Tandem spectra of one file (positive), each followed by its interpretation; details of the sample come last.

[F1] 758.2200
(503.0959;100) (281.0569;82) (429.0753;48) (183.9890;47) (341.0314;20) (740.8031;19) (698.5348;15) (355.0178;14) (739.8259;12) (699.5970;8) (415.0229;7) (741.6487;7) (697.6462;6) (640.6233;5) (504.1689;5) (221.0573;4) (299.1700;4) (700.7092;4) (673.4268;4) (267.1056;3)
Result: Reads as siloxane background ion. A better scan would help confirm this. (p = 0.93). Elutes at 86.4 min.

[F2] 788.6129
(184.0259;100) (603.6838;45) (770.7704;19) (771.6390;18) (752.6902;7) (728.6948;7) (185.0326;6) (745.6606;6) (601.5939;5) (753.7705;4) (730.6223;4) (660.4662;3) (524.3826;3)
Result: Ion formula probably C44H87NO8P+. A better scan would help confirm this. Elutes at 85.9 min.

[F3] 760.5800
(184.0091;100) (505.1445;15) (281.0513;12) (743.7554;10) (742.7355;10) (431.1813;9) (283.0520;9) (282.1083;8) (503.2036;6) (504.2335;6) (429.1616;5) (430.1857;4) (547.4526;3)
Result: Ion formula probably C42H83NO8P+. Elutes at 86.5 min.

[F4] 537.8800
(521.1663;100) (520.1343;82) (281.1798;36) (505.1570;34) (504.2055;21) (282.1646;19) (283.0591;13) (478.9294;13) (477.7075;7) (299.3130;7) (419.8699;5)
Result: Reads as inorganic or metal-containing ion. A better scan would help confirm this. (p = 0.78). Elutes at 86.3 min.

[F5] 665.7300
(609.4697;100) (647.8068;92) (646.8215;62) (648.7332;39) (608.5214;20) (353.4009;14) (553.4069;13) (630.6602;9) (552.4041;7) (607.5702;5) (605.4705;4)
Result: Reads as inorganic or metal-containing ion. (p = 0.80). Elutes at 86.2 min.

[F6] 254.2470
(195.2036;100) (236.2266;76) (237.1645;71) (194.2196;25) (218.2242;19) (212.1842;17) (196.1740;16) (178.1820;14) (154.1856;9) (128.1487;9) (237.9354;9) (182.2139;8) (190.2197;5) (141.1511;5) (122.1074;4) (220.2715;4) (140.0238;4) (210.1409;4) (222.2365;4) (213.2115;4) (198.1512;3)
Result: Ion formula probably C16H32NO+. A better scan would help confirm this. Much of the strong signal is not assigned to this ion. Elutes at 86.0 min.

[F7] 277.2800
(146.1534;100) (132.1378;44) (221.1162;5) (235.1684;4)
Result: No confident formula. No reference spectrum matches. Elutes at 86.0 min.

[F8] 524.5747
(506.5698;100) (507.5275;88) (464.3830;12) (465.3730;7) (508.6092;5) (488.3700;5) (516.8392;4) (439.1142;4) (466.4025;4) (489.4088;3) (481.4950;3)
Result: Ion formula probably C35H74NO+. Elutes at 86.1 min.

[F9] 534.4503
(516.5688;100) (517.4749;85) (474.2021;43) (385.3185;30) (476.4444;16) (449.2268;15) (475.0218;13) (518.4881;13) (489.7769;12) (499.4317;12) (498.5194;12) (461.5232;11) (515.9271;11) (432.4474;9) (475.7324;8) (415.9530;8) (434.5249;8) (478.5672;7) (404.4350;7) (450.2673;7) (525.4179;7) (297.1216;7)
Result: Ion formula probably C33H60NO4+. A better scan would help confirm this. Elutes at 86.4 min.

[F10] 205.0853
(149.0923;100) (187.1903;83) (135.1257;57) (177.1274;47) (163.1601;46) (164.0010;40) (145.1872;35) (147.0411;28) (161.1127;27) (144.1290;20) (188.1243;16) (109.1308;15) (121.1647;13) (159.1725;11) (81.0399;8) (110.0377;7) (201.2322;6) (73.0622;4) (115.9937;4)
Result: Ion formula probably C12H13O3+. A better scan would help confirm this. Much of the strong signal is not assigned to this ion. Elutes at 86.0 min.

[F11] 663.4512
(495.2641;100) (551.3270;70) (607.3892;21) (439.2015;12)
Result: Likely Tris(2,4-di-tert-butylphenyl)phosphate, CC(C)(C)c1ccc(OP(=O)(Oc2ccc(C(C)(C)C)cc2C(C)(C)C)Oc2ccc(C(C)(C)C)cc2C(C)(C)C)c(C(C)(C)C)c1 or a close isomer (C42H63O4P, [M+H]+). Class: Organic phosphoric acids and derivatives. (p = 0.75). Elutes at 86.1 min.
Fragment ions: 439.2015 C26H32O4P+; 495.2641 C30H40O4P+; 551.3270 C34H48O4P+; 607.3892 C38H56O4P+ loss of C4H8
Possible structures for C42H63O4P [M+H]+ (probability): Tris(2,4-di-tert-butylphenyl)phosphate, CC(C)(C)c1ccc(OP(=O)(Oc2ccc(C(C)(C)C)cc2C(C)(C)C)Oc2ccc(C(C)(C)C)cc2C(C)(C)C)c(C(C)(C)C)c1: 49%; tris(3,5-ditert-butylphenyl) phosphate, CC(C)(C)c1cc(OP(=O)(Oc2cc(C(C)(C)C)cc(C(C)(C)C)c2)Oc2cc(C(C)(C)C)cc(C(C)(C)C)c2)cc(C(C)(C)C)c1: 4%; not listed: 47%

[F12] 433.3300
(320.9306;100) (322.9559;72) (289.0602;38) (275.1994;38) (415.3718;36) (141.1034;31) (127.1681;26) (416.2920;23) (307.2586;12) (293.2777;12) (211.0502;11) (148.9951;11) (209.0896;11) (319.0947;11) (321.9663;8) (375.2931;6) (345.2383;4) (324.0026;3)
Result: Ion formula probably C27H45O4+. Much of the strong signal is not assigned to this ion. Elutes at 86.2 min.

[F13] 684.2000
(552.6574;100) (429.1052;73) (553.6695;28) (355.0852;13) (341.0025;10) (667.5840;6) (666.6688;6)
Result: Reads as siloxane background ion. A better scan would help confirm this. (p = 0.93). Elutes at 86.3 min.

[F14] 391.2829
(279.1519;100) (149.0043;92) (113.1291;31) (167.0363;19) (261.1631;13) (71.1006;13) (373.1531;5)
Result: Likely formula C24H38O4 ([M+H]+, ion C24H39O4+). Much of the strong signal is not assigned to this ion. Elutes at 86.3 min.

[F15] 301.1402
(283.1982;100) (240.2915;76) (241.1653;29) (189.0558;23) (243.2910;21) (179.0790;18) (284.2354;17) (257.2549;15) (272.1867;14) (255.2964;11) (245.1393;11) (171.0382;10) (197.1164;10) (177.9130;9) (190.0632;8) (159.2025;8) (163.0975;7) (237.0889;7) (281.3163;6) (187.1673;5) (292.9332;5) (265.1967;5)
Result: Ion formula probably C16H22NaO4+. Elutes at 86.5 min.

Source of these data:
Sample origin: Homo sapiens
Mass spectrometer: LTQ Orbitrap Velos
Study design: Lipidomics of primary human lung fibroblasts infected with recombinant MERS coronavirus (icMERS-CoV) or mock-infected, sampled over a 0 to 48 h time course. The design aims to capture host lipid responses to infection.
Treatment: mock infection (control)
Material: primary lung fibroblasts
Method: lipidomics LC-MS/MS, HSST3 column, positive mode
Time: 36 h
Data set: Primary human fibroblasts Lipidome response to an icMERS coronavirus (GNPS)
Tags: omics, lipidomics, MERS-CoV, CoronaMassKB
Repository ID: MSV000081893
